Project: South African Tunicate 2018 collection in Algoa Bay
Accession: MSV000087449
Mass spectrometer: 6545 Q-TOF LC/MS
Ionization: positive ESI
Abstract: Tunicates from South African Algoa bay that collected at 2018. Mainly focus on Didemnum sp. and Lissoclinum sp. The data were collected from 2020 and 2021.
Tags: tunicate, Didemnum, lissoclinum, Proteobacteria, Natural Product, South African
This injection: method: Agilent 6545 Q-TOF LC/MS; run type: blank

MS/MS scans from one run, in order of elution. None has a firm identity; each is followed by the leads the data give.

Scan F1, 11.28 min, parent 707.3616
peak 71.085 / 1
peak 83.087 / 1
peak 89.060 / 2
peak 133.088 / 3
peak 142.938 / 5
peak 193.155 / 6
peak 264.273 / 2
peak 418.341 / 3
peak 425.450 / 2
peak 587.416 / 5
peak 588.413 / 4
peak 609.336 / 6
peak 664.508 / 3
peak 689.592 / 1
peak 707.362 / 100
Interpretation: Low-mass fragments fit 89.060 C4H9O2+, 71.085 C5H11+.

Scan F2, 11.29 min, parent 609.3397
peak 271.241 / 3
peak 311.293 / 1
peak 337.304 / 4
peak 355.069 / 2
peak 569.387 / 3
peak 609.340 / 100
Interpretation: Best ion formula, uncertain: C34H50NaO8+. This scan alone may not settle the call.

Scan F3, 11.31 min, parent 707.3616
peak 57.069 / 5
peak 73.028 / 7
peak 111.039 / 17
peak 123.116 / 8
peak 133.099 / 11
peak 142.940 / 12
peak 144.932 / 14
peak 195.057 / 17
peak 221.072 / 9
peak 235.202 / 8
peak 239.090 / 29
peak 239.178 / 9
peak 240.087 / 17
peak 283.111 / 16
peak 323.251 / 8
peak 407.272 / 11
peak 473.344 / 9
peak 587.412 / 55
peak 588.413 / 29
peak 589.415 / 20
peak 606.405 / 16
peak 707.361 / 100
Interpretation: Low-mass fragments fit 123.116 C9H15+, 73.028 C3H5O2+.

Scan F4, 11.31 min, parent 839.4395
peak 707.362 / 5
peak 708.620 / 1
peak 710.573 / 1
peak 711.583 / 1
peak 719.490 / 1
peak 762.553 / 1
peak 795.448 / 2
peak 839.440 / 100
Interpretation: Best ion formula, uncertain: C41H68NaO16+. Estimated probability 0.59.
Fragment ions: 839.440: C41H68NaO16+ (precursor); 795.448: C40H68NaO14+ (CO2 lost); 707.362: C35H56NaO13+

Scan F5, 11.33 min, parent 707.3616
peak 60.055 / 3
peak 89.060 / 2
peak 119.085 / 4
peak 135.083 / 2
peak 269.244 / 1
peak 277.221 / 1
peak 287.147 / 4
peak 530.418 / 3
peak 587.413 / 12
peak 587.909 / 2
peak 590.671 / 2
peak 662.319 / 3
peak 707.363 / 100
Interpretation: Low-mass fragments fit 119.085 C9H11+, 89.060 C4H9O2+.

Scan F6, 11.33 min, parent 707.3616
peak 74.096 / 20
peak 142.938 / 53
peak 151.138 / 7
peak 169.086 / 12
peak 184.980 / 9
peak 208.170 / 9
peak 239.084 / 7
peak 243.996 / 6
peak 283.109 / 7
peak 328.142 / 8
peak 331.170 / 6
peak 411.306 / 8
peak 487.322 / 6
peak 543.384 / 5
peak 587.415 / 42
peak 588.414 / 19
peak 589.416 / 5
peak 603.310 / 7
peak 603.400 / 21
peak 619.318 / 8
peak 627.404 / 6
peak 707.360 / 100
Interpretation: Precursor loses SO3 to 627.404. Low-mass fragments fit 74.096 C4H12N+.

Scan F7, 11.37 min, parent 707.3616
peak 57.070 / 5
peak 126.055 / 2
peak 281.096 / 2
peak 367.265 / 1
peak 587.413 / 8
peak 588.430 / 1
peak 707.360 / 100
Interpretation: Low-mass fragments fit 126.055 C6H8NO2+, 57.070 C4H9+.

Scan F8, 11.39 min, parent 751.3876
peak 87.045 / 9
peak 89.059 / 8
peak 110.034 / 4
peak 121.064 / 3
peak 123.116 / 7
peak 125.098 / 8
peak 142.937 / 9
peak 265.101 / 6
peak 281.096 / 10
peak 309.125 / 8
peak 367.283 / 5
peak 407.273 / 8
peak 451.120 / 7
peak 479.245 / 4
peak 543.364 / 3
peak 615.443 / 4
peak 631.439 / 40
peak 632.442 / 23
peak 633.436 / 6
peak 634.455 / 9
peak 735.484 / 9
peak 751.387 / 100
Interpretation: Low-mass fragments fit 123.116 C9H15+, 110.034 C4H4N3O+, 89.059 C4H9O2+, 87.045 C4H7O2+.

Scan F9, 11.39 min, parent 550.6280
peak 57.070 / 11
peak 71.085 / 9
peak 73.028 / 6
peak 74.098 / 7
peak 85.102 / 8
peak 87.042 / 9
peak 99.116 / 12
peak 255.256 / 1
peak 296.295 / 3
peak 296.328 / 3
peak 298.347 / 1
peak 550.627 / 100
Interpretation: Best ion formula, uncertain: C38H80N+.

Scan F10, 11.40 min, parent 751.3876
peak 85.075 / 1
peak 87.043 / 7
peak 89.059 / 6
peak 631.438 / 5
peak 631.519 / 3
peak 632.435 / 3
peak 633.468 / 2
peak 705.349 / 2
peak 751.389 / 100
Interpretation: Low-mass fragments fit 89.059 C4H9O2+, 85.075 C4H9N2+.

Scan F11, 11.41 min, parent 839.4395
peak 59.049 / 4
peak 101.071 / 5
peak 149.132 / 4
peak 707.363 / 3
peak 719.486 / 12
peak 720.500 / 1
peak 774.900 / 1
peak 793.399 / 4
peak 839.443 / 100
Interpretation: Precursor loses C2H6O to 793.399. Low-mass fragments fit 149.132 C11H17+, 101.071 C4H9N2O+, 59.049 C3H7O+.

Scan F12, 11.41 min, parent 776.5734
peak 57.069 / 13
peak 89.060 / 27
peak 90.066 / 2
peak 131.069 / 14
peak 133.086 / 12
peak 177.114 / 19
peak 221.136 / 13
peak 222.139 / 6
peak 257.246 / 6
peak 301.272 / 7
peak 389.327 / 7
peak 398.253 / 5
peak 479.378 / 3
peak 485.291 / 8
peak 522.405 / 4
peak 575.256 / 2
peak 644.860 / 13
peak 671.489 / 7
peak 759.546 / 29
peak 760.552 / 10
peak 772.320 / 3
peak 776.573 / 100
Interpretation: Best ion formula, uncertain: C38H82NO14+. Estimated probability 0.74.
Fragment ions: 776.573: C38H82NO14+ (precursor); 759.546: C38H79O14+ (NH3 lost); 398.253: C21H36NO6+; 389.327: C22H45O5+; 89.060: C4H9O2+; 57.069: C4H9+

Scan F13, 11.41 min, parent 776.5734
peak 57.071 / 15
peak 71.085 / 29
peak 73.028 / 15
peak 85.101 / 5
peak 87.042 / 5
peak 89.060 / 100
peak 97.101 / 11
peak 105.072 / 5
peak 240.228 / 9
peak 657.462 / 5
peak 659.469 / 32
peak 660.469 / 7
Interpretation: Likely CCCCCCCCCCCCOCCOCCOCCOCCOCCOCCOCCOCCOCCOCCOCCOCCOCCO or a close isomer (C38H78O14, [M+NH4]+). Estimated probability 0.72.
Fragment ions: 660.469: C35H66NO10+; 659.469: C36H67O10+; 97.101: C7H13+; 89.060: C4H9O2+; 85.101: C6H13+; 73.028: C3H5O2+; 71.085: C5H11+; 57.071: C4H9+
Structure candidates for C38H78O14 [M+NH4]+, most likely first: CCCCCCCCCCCCOCCOCCOCCOCCOCCOCCOCCOCCOCCOCCOCCOCCOCCO 0.72; none of these 0.28

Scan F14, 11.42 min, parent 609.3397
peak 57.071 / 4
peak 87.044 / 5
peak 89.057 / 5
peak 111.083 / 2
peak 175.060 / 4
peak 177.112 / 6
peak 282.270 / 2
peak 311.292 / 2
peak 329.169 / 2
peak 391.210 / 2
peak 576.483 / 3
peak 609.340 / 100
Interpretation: Best ion formula, uncertain: C34H50NaO8+. This scan alone may not settle the call. Estimated probability 0.77.
Fragment ions: 609.340: C34H50NaO8+ (precursor); 175.060: C7H11O5+; 87.044: C4H7O2+; 57.071: C4H9+

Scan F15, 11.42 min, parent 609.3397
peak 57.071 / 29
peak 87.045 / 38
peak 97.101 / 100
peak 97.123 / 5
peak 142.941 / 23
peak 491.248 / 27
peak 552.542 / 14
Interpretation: Best ion formula, uncertain: C34H50NaO8+. This scan alone may not settle the call. Estimated probability 0.71.
Fragment ions: 97.101: C7H13+; 87.045: C4H7O2+

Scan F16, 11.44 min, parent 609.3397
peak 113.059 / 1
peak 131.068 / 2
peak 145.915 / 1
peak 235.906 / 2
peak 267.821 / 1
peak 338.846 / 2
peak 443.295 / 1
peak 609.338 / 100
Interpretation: Best ion formula, uncertain: C34H50NaO8+. This scan alone may not settle the call.

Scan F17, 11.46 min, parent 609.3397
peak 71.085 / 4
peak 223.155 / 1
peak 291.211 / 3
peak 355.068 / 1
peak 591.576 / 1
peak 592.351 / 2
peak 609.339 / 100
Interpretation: Best ion formula, uncertain: C34H50NaO8+. This scan alone may not settle the call. Estimated probability 0.71.
Fragment ions: 609.339: C34H50NaO8+ (precursor); 291.211: C22H27+; 71.085: C5H11+

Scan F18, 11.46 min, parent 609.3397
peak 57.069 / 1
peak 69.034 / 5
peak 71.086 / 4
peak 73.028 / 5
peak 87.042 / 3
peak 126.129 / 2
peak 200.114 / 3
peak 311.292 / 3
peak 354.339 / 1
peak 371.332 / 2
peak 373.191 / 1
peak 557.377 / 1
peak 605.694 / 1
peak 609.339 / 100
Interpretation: Best ion formula, uncertain: C34H50NaO8+. This scan alone may not settle the call. Estimated probability 0.77.
Fragment ions: 609.339: C34H50NaO8+ (precursor); 371.332: C26H43O+; 73.028: C3H5O2+; 71.086: C5H11+; 69.034: C4H5O+

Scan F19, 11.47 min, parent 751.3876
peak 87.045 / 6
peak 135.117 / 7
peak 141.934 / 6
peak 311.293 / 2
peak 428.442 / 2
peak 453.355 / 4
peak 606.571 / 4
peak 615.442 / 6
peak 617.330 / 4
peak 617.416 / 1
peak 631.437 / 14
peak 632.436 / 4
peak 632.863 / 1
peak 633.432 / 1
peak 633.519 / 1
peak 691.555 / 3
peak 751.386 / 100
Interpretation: Low-mass fragments fit 135.117 C10H15+, 87.045 C4H7O2+.

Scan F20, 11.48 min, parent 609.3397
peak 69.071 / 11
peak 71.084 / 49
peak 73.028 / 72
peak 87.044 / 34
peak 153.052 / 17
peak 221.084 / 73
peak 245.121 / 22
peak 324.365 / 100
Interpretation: Best ion formula, uncertain: C34H50NaO8+. This scan alone may not settle the call. Much of the strong signal is not assigned to this ion.

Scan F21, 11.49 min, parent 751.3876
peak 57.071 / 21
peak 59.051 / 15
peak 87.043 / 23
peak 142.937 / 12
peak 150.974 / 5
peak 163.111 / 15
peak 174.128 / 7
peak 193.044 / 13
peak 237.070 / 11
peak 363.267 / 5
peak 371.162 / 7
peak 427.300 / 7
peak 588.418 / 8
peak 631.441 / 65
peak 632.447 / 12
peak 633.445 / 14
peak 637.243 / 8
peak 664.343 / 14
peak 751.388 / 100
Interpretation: Low-mass fragments fit 174.128 C12H16N+, 87.043 C4H7O2+.

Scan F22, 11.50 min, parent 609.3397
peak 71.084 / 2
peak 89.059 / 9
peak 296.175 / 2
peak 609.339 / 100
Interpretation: Best ion formula, uncertain: C34H50NaO8+. Estimated probability 0.79.
Fragment ions: 609.339: C34H50NaO8+ (precursor); 296.175: C18H25NaO2+•
